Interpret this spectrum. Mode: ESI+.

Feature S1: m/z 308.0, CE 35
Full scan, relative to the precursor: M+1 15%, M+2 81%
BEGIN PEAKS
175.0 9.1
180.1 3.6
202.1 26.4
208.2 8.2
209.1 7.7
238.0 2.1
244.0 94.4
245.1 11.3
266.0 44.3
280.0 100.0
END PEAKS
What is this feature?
Reads as inorganic or metal-containing ion. This scan alone may not settle the call. Confidence 0.78. RT 169 s.

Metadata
Source given for the study: Brassica oleracea var. capitata
Mass spectrometer: LTQ-FT (Thermo Fisher Scientific)
Sample metadata: organism: Brassica oleracea var. capitata; tissue: leaf; cultivar: Teruyoshi
Project: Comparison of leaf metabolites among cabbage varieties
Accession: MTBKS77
